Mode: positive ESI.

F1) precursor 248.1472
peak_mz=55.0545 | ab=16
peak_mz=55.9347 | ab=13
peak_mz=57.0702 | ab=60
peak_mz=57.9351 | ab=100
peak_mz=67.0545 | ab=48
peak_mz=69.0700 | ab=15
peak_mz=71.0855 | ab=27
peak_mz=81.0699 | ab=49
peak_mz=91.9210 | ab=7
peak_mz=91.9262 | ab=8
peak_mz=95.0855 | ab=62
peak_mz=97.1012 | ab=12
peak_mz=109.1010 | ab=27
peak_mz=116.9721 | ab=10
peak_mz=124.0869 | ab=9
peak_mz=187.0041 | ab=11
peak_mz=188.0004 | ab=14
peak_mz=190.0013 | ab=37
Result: Low-mass fragments fit 124.0869 C6H10N3+, 109.1010 C8H13+, 97.1012 C7H13+, 95.0855 C7H11+, 81.0699 C6H9+, 71.0855 C5H11+, 69.0700 C5H9+, 67.0545 C5H7+, 57.0702 C4H9+, 55.0545 C4H7+. No confident formula. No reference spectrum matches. RT 12.8 min.

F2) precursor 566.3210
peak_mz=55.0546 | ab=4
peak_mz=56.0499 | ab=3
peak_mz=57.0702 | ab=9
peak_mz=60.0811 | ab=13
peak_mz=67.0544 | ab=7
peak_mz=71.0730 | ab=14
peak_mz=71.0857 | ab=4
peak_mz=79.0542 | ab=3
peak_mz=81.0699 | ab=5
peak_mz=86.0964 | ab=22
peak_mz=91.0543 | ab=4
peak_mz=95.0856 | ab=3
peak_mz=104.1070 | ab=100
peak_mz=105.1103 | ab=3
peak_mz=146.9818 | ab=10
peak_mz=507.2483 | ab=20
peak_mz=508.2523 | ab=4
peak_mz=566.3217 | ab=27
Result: A weak lead: LPC 20:4, C28H50NO7P, [M+Na]+. Confidence 0.53. RT 12.8 min.
Assigned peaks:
57.0702 C4H9+
60.0811 C3H10N+
67.0544 C5H7+
81.0699 C6H9+
86.0964 C5H12N+
104.1070 C5H14NO+
146.9818 C2H5NaO4P+
507.2483 C25H41NaO7P+
566.3217 C28H50NNaO7P+ precursor

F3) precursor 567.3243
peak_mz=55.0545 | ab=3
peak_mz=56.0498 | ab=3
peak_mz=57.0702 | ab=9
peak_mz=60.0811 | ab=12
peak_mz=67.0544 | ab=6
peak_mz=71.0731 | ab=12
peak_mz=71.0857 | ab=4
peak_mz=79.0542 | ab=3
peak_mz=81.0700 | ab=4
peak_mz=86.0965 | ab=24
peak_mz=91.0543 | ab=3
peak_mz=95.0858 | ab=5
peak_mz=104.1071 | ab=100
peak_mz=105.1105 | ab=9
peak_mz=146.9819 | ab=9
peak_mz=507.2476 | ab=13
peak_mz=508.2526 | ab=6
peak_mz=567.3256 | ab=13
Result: Likely the lipid LPC 20:4 (C28H50NO7P, [M+Na]+). The selected precursor is its M+1 isotope peak. Confidence 0.83. RT 12.8 min.

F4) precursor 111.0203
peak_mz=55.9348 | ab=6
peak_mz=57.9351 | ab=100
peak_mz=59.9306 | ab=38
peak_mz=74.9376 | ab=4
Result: Likely inorganic or metal-containing ion. Confidence 0.80. RT 13.1 min.

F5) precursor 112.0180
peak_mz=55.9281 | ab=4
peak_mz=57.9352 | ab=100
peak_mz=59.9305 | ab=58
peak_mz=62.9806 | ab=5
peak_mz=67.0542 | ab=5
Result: Likely inorganic or metal-containing ion. Confidence 0.65. RT 13.1 min.

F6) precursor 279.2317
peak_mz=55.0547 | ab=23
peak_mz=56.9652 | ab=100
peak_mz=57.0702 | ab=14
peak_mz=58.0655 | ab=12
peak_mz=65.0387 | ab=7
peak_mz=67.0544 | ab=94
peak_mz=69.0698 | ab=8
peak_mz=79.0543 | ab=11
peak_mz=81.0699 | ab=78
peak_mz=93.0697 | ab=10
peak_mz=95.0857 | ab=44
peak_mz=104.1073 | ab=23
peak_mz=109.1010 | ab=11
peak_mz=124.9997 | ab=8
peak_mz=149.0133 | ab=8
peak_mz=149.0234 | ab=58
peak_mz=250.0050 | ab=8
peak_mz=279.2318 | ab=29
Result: Ion formula C18H31O2+; adduct and structure open. Class: Fatty Acyls. Confidence 1.00. RT 13.4 min.
Assigned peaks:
55.0547 C4H7+
57.0702 C4H9+
65.0387 C5H5+
67.0544 C5H7+
69.0698 C5H9+
79.0543 C6H7+
81.0699 C6H9+
93.0697 C7H9+
95.0857 C7H11+
109.1010 C8H13+
279.2318 C18H31O2+ precursor

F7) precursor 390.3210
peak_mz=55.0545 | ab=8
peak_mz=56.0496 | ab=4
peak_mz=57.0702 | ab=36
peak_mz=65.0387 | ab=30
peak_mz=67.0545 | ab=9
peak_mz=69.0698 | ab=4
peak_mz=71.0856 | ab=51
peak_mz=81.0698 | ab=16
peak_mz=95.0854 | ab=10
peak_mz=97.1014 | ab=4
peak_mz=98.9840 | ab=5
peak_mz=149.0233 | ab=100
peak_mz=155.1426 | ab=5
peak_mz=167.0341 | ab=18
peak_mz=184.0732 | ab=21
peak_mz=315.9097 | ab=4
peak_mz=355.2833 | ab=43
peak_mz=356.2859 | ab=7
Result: Ion formula C21H44NO5+; adduct and structure open. Class: Glycerolipids. Confidence 0.98. RT 13.5 min.
Assigned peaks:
55.0545 C4H7+
57.0702 C4H9+
65.0387 C5H5+
67.0545 C5H7+
69.0698 C5H9+
71.0856 C5H11+
81.0698 C6H9+
95.0854 C7H11+
97.1014 C7H13+
155.1426 C10H19O+
355.2833 C21H39O4+

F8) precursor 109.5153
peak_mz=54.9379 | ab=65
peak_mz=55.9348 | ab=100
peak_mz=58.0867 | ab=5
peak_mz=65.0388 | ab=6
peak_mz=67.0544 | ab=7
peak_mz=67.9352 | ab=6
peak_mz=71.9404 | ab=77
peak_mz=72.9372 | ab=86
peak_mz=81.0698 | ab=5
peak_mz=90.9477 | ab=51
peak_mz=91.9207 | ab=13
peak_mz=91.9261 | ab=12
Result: Likely inorganic or metal-containing ion. Confidence 0.80. RT 13.5 min.

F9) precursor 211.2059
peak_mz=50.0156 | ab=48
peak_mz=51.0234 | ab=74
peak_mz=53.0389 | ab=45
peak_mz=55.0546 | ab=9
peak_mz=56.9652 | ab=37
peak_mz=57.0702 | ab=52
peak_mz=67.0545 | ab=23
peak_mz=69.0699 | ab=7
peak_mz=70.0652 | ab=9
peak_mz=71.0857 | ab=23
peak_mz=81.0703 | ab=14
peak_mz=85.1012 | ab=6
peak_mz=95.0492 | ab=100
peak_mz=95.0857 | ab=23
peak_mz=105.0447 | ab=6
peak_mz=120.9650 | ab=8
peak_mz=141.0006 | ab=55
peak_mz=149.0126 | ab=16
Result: Tentative composition C14H27O+. RT 14.2 min.

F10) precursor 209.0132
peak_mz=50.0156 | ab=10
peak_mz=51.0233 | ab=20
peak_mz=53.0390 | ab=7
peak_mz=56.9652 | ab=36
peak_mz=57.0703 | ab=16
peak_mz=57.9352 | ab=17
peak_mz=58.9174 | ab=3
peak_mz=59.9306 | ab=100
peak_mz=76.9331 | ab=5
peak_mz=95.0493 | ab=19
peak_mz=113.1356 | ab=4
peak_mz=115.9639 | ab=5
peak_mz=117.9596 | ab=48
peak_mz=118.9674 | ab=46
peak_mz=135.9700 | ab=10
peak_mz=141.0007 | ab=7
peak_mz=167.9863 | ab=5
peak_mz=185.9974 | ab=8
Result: Likely inorganic or metal-containing ion. Confidence 0.80. RT 14.3 min.

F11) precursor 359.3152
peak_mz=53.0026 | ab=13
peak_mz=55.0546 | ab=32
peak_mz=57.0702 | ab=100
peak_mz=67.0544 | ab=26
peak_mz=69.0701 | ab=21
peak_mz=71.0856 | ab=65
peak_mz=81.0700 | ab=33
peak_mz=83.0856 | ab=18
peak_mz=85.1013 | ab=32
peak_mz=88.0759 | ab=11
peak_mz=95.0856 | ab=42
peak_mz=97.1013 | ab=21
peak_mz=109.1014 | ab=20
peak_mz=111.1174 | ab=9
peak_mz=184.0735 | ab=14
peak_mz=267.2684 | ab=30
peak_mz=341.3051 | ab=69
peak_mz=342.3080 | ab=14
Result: Likely the lipid MG 18:0 (C21H42O4, [M+H]+). Confidence 0.74. RT 14.4 min.
Assigned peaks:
53.0026 C3HO+
55.0546 C4H7+
57.0702 C4H9+
67.0544 C5H7+
69.0701 C5H9+
71.0856 C5H11+
81.0700 C6H9+
83.0856 C6H11+
85.1013 C6H13+
95.0856 C7H11+
97.1013 C7H13+
109.1014 C8H13+
111.1174 C8H15+
267.2684 C18H35O+
341.3051 C21H41O3+

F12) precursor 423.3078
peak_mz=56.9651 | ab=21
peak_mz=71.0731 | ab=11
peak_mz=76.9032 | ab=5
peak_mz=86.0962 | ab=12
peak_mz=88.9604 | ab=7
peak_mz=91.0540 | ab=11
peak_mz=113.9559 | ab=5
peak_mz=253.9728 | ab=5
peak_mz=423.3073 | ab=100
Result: Low-mass fragments fit 91.0540 C7H7+, 86.0962 C5H12N+. Possible markers: 91.0540 (benzyl or tropylium), 86.0962 (leucine or isoleucine immonium). No confident formula. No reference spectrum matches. RT 14.4 min.

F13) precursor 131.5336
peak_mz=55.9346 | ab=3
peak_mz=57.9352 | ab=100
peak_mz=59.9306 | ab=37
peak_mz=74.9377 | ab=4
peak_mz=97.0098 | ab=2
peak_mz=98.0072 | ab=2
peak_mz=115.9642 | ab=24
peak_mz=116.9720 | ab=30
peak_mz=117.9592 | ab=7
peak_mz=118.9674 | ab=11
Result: Likely inorganic or metal-containing ion. Confidence 0.80. RT 14.4 min.

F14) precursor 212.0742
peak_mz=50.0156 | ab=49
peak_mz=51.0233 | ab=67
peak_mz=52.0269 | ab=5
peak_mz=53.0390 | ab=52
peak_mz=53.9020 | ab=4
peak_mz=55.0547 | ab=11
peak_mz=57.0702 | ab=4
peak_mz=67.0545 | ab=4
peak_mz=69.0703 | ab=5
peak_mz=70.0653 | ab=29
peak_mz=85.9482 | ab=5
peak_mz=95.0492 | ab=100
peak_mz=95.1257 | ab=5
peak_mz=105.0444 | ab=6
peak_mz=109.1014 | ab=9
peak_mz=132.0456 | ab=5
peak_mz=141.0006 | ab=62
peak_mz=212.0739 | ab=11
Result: Tentative composition C10H14NO2S+. Confidence 0.54. RT 14.5 min.
Assigned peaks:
50.0156 C4H2+•
51.0233 C4H3+
53.0390 C4H5+
55.0547 C4H7+
67.0545 C5H7+
69.0703 C5H9+
70.0653 C4H8N+
95.0492 C6H7O+
109.1014 C8H13+
141.0006 C6H5O2S+
212.0739 C10H14NO2S+ precursor
Possible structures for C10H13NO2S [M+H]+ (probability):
1-(benzenesulfonyl)pyrrolidine, O=S(=O)(c1ccccc1)N1CCCC1: 0.44
not listed: 0.56

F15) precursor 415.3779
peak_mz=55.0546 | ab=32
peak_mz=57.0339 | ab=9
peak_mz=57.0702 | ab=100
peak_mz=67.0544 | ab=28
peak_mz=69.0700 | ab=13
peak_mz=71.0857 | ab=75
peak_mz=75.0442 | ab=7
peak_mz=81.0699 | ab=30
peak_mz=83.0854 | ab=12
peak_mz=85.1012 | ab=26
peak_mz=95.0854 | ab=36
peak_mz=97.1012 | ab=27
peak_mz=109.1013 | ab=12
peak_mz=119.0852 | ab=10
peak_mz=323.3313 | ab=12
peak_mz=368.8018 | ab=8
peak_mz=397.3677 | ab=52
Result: Likely the lipid MG 22:0 (C25H50O4, [M+H]+). Confidence 0.86. RT 14.6 min.
Assigned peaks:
55.0546 C4H7+
57.0339 C3H5O+
57.0702 C4H9+
67.0544 C5H7+
69.0700 C5H9+
71.0857 C5H11+
75.0442 C3H7O2+
81.0699 C6H9+
83.0854 C6H11+
85.1012 C6H13+
95.0854 C7H11+
97.1012 C7H13+
109.1013 C8H13+
119.0852 C9H11+
323.3313 C22H43O+
397.3677 C25H49O3+

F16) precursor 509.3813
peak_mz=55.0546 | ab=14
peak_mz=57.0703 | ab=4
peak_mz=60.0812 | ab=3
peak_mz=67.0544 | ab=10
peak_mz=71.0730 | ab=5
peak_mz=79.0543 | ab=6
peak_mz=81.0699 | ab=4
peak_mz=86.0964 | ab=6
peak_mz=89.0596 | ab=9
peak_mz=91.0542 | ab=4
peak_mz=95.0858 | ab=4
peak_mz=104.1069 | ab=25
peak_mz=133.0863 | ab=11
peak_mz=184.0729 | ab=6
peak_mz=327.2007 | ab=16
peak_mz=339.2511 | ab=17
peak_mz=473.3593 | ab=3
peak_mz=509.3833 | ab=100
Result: Precursor loses 2 H2O to 473.3593. Low-mass fragments fit 133.0863 C6H13O3+, 104.1069 C5H14NO+, 95.0858 C7H11+, 91.0542 C7H7+, 89.0596 C4H9O2+, 86.0964 C5H12N+, 81.0699 C6H9+, 79.0543 C6H7+, 67.0544 C5H7+, 60.0812 C3H10N+, 57.0703 C4H9+, 55.0546 C4H7+. Possible markers: 133.0863 (polyethylene glycol unit), 104.1069 (choline), 89.0596 (polyethylene glycol unit). No confident formula. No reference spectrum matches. RT 14.7 min.

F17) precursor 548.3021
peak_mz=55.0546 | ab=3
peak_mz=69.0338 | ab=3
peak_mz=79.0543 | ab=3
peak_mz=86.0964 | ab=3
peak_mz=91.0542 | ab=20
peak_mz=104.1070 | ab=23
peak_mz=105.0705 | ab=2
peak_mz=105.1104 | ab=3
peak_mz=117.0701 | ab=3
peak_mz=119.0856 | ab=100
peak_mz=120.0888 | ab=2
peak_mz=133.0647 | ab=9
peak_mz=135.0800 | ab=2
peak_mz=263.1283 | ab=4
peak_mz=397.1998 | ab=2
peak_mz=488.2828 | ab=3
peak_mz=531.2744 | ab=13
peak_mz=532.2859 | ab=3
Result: Low-mass fragments fit 119.0856 C9H11+, 104.1070 C5H14NO+, 91.0542 C7H7+. Possible markers: 104.1070 (choline), 91.0542 (benzyl or tropylium). Formula candidates: C28H47NNaO6S+, score 0.24. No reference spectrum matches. RT 14.8 min.

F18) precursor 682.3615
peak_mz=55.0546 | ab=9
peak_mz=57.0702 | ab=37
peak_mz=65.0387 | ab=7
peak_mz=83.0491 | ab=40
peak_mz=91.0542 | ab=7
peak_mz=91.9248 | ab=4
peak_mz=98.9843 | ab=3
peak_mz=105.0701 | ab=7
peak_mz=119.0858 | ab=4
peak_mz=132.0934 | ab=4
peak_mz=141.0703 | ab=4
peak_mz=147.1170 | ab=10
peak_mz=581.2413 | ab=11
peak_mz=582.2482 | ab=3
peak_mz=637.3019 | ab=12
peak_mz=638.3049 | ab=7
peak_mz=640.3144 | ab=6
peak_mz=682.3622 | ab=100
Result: Precursor loses C3H6 to 640.3144. Low-mass fragments fit 147.1170 C11H15+, 141.0703 C11H9+, 119.0858 C9H11+, 105.0701 C8H9+, 91.0542 C7H7+, 83.0491 C5H7O+, 65.0387 C5H5+, 57.0702 C4H9+, 55.0546 C4H7+. Possible markers: 91.0542 (benzyl or tropylium). Formula candidates: C35H56NO10S+, score 0.16. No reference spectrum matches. RT 14.9 min.

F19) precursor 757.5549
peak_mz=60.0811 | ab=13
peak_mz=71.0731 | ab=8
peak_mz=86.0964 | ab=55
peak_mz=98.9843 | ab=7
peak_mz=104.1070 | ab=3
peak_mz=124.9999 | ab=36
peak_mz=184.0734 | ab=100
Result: [M+H]+ of PC 34:3, C42H78NO8P. The selected precursor is its M+1 isotope peak. Confidence 0.92. RT 14.9 min.

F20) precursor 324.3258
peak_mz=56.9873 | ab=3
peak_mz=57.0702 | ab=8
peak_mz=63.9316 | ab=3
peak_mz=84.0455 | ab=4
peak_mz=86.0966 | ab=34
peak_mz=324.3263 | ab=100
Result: Ion C21H42NO+, likely [M+H]+ of C21H41NO; structure open. Confidence 0.74. RT 15.1 min.
Assigned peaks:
57.0702 C4H9+
86.0966 C5H12N+
324.3263 C21H42NO+ precursor
Possible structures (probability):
1-piperidin-1-ylhexadecan-1-one, CCCCCCCCCCCCCCCC(=O)N1CCCCC1 as [M+H]+: 0.44
N-[(2R)-1-hydroxy-3-methylbutan-2-yl]hexadecanamide, CCCCCCCCCCCCCCCC(=O)NC(CO)C(C)C as [M+H-H2O]+: 0.04
not listed: 0.52

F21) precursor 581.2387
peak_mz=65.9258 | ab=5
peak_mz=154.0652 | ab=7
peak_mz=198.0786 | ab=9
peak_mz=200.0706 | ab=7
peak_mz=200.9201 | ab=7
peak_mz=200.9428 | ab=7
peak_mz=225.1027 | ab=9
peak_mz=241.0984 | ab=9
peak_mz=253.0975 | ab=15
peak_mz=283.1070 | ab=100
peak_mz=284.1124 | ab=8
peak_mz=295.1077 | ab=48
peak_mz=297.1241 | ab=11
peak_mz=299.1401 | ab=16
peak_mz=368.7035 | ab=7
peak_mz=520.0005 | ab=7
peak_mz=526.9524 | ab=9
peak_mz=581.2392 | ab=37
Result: Tentative composition C33H33N4O6+. Confidence 0.64. RT 15.3 min.
Assigned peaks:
154.0652 C11H8N+
200.0706 C12H10NO2+
225.1027 C14H13N2O+
253.0975 C15H13N2O2+
283.1070 C16H15N2O3+
295.1077 C17H15N2O3+
297.1241 C17H17N2O3+
299.1401 C17H19N2O3+
581.2392 C33H33N4O6+ precursor

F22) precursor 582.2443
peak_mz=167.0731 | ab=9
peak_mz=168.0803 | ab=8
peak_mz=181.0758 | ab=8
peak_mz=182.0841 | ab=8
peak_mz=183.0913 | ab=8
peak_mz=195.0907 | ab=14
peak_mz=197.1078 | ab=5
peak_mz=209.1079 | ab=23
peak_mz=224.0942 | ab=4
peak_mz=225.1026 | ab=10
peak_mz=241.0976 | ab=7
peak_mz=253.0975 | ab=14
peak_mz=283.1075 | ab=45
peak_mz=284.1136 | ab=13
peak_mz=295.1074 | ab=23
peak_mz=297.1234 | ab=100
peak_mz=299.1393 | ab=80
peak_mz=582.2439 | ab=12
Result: Formula candidates: C30H36N3O9+, score 0.19. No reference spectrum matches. RT 15.3 min.

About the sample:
Sample origin: Homo sapiens
Acquired on: Q Exactive
Clinical group: first episode psychosis
Material: plasma
Study: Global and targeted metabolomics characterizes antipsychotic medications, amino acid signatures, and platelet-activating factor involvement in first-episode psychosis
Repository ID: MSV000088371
